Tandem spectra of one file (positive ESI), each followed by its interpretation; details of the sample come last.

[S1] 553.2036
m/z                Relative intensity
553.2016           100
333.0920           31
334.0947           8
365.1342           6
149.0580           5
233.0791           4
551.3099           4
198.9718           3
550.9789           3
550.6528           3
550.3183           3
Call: Ion formula probably C28H34NaO10+. This scan alone may not settle the call. Confidence 0.72. RT = 6.7 min

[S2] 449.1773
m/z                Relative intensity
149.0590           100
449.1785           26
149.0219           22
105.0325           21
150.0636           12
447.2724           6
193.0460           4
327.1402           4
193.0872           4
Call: Ion formula probably C21H30NaO9+. This scan alone may not settle the call. Confidence 0.70. RT = 5.1 min

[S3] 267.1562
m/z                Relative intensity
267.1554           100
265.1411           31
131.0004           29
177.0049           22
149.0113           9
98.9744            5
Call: The ion is C13H24NaO4+. This scan alone may not settle the call. RT = 3.2 min

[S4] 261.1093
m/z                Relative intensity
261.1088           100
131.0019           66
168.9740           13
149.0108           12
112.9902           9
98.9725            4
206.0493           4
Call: The ion is C13H18NaO4+. This ion alone may not settle the call. RT = 4.6 min

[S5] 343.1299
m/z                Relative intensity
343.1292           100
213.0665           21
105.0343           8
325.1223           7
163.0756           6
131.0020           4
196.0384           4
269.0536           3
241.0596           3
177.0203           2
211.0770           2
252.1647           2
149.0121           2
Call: Ranked ion formulas (unconfirmed): C18H19N2O5+ 0.88. Top candidate: [M+H]+ of C18H18N2O5. Under C18H19N2O5+: fragments: 325.1223 C18H17N2O4+, 213.0665 C12H9N2O2+, 105.0343 C7H5O+. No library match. RT = 2.8 min

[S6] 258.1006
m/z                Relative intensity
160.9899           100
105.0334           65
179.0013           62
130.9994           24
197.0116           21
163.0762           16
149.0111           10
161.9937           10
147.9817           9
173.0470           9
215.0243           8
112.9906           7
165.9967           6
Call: Reads as metal adduct ion. Confidence 0.55. RT = 4.6 min

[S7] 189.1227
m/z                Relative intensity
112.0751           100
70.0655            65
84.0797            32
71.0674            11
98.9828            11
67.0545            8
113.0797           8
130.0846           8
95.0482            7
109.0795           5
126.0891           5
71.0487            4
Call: Peaks explained: 112.0751 C6H10NO+, 70.0655 C4H8N+. Likely formula C8H16N2O3 ([M+H]+, ion C8H17N2O3+). Confidence 0.84. RT = 0.3 min.
Chance of each structure for C8H16N2O3 [M+H]+: N-alpha-acetyllysine, CC(=O)NC(CCCCN)C(=O)O: 6% | CC(=O)NCCCC(N)CC(=O)O: 5% | none of these: 89%

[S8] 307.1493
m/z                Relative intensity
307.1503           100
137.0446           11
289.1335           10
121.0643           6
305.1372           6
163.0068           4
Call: Ion formula probably C15H24NaO5+. This scan alone may not settle the call. RT = 3.6 min

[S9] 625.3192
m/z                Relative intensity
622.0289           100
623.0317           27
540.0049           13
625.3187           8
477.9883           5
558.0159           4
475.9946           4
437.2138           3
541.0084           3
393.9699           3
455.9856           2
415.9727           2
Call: Ion formula probably C30H50NaO12+. This ion alone may not settle the call. Some main peaks are unassigned, so the spectrum may be mixed. RT = 5.7 min

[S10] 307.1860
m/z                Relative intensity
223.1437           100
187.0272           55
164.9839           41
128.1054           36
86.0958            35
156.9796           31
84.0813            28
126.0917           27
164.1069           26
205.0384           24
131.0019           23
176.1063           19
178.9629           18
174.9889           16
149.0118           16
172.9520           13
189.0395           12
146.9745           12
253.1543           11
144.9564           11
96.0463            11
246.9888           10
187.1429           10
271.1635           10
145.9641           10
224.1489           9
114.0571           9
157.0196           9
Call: Neutral losses: 2 H2O to 271.1635, 3 H2O to 253.1543. Likely formula C13H26N2O6 ([M+H]+, ion C13H27N2O6+). This scan alone may not settle the call. Confidence 0.93. RT = 0.4 min.
Chance of each structure for C13H26N2O6 [M+H]+: CC(=O)NCCCCCNCC(=O)C(O)C(O)C(O)CO (in silico): 16% | CC(=O)NCCCCCNCC1(O)OC(CO)C(O)C1O (in silico): 3% | none of these: 81%

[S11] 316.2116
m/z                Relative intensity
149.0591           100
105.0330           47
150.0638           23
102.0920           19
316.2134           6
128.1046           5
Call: A weak lead: CAR 9:1;O, C16H29NO5, [M+H]+. This scan alone may not settle the call. Confidence 0.57. RT = 2.4 min

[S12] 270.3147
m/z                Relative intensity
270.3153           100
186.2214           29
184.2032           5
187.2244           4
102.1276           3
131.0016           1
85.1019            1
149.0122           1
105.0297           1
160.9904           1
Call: The ion is C18H40N+. This scan alone may not settle the call. Confidence 0.91. RT = 6.1 min

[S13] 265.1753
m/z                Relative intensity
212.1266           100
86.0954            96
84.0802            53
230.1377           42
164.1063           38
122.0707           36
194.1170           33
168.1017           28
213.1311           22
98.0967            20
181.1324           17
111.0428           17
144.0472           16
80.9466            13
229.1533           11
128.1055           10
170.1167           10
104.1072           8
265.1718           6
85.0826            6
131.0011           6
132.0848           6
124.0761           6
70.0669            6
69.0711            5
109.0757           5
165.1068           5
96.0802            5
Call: Neutral losses: H2O + NH3 to 230.1377, 2 H2O to 229.1533. Assigned ions: 230.1377 C11H20NO4+, 212.1266 C11H18NO3+, 86.0954 C5H12N+, 84.0802 C5H10N+. Likely formula C11H24N2O5 ([M+H]+, ion C11H25N2O5+). Confidence 0.86. RT = 0.2 min.
Chance of each structure for C11H24N2O5 [M+H]+: NCCCCCNC(C=O)C(O)C(O)C(O)CO (in silico): 5% | NCCCCCNCC(=O)C(O)C(O)C(O)CO (in silico): 4% | NCCCCCNC1C(O)OC(CO)C(O)C1O (in silico): 3% | none of these: 88%

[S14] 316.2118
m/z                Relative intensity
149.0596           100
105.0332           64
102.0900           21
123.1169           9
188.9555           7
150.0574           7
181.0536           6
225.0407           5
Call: A weak lead: CAR 9:1;O, C16H29NO5, [M+H]+. This scan alone may not settle the call. Confidence 0.61. RT = 2.5 min

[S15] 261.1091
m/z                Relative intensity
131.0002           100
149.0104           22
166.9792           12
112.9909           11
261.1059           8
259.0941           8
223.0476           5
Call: Probably not a sample metabolite as such: calcium adduct ion, CaC7H22N2O4Na+. Confidence 0.60. RT = 4.7 min

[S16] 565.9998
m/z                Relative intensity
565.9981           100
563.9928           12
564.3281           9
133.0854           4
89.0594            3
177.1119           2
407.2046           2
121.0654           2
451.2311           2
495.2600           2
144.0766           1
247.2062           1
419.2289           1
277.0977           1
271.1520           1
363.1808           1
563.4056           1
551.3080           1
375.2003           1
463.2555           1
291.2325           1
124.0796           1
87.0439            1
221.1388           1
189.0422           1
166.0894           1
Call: Low-mass fragments fit 89.0594 C4H9O2+, 87.0439 C4H7O2+. Possible markers: 89.0594 (polyethylene glycol unit). No formula scored well. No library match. RT = 6.8 min

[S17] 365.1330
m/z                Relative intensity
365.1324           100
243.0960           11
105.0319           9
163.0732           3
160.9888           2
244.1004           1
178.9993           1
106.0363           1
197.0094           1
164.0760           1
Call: The ion is C20H22NaO5+. RT = 6.8 min

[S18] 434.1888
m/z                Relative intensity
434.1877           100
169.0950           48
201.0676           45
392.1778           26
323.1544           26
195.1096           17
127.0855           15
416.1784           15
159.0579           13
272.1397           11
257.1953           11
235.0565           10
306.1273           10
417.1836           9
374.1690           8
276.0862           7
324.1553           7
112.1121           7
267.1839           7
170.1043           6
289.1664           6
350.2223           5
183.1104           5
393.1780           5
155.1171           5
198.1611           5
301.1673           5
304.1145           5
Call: Neutral losses: H2O to 416.1784, C2H2O to 392.1778, C2H4O2 to 374.1690. Low-mass fragments fit 112.1121 C7H14N+. No formula scored well. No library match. RT = 0.5 min

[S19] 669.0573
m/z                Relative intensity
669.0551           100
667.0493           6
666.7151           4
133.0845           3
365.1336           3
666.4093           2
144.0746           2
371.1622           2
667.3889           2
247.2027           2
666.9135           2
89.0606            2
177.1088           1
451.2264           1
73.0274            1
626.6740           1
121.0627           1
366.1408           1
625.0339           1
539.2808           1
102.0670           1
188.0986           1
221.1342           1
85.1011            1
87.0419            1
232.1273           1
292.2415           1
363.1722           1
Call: Low-mass fragments fit 89.0606 C4H9O2+, 85.1011 C6H13+, 73.0274 C3H5O2+. Possible markers: 89.0606 (polyethylene glycol unit). No formula scored well. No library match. RT = 6.7 min

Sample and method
Organism: Homo sapiens
Mass spectrometer: maXis
Material: vaginal swab
Treatment: before probiotic supplement
Method: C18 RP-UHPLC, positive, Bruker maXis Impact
Clinical group: pregnant
Title: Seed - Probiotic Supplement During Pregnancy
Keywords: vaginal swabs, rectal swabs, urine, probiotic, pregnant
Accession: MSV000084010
